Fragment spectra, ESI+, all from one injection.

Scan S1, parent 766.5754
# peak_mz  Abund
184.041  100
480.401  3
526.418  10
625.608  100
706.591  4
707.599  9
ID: Tentative composition C44H81NO7P+. This scan alone may not settle the call. Elutes at 55.2 min.

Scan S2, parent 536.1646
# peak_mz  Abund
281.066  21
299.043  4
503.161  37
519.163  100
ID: Likely siloxane background ion. This scan alone may not settle the call. Elutes at 55.4 min.

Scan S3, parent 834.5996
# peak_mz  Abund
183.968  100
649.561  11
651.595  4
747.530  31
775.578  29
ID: Tentative composition C48H85NO8P+. This scan alone may not settle the call. Some main peaks are unassigned, so the spectrum may be mixed. Elutes at 54.9 min.

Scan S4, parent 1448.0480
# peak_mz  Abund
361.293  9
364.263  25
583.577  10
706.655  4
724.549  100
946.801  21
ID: Tentative composition C82H149N2O14P2+. This ion alone may not settle the call. Some main peaks are unassigned, so the spectrum may be mixed. Elutes at 55.3 min.

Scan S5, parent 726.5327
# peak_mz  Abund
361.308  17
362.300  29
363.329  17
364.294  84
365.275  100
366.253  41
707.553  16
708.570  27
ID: Tentative composition C41H75NO7P+. The selected precursor is its M+2 isotope peak. Elutes at 55.3 min.

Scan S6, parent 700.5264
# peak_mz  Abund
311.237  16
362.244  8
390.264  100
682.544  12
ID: Ion formula C39H75NO7P+; adduct and structure open. This scan alone may not settle the call. Elutes at 55.2 min.

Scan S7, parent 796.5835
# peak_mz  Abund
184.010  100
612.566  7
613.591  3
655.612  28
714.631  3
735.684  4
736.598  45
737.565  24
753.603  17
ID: Tentative composition C45H83NO8P+. This scan alone may not settle the call. Elutes at 54.8 min.

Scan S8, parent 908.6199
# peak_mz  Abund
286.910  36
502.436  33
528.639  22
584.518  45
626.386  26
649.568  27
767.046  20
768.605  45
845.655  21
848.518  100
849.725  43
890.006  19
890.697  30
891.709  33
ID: Tentative composition C47H91NO13P+. This scan alone may not settle the call. Elutes at 54.4 min.

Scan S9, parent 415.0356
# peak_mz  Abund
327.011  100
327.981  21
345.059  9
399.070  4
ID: Likely inorganic or metal-containing ion. This scan alone may not settle the call. Elutes at 55.5 min.

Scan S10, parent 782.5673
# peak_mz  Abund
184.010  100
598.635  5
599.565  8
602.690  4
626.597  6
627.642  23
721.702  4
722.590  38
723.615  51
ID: Tentative composition C44H81NO8P+. This scan alone may not settle the call. Elutes at 54.6 min.

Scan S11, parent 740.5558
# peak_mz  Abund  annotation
146.982  87  C2H5NaO4P+
184.073  9
535.508  70  C35H67O3+
557.490  34
681.482  100  C37H71NaO7P+ (loss of C3H9N)
740.555  7  C40H80NNaO7P+ precursor
ID: A weak lead: PC O-32:1, C40H80NO7P, [M+Na]+. Elutes at 55.1 min.

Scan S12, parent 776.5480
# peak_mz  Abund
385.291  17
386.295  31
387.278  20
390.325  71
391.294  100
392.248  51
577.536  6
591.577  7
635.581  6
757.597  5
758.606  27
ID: Tentative composition C45H77NO7P+. The selected precursor is its M+2 isotope peak. Elutes at 55.0 min.

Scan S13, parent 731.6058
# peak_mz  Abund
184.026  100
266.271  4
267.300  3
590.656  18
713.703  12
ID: Tentative composition C41H84N2O6P+. This scan alone may not settle the call. Elutes at 54.9 min.

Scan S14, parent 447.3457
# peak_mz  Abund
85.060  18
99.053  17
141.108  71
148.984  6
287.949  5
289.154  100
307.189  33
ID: C28H47O4+; most likely C28H46O4 as [M+H]+. No structure assigned. Some main peaks are unassigned, so the spectrum may be mixed. Elutes at 54.6 min.

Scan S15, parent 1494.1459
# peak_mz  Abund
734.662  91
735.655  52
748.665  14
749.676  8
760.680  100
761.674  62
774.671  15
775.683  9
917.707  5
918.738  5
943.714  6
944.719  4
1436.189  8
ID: Tentative composition C80H164N2NaO16P2+. This ion alone may not settle the call. Some main peaks are unassigned, so the spectrum may be mixed. Elutes at 55.4 min.

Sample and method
Organism: Homo sapiens
Instrument: LTQ Orbitrap Velos
Study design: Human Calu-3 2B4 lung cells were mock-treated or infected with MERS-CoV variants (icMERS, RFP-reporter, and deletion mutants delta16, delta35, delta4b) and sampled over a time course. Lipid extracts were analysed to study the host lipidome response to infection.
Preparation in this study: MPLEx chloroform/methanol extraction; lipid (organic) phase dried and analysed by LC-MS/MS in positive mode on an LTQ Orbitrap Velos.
Material: Calu-3 2B4 cells
Time: 0 hours
Treatment: MERS-CoV delta35 mutant infection
Method: lipidomics, positive mode
Title: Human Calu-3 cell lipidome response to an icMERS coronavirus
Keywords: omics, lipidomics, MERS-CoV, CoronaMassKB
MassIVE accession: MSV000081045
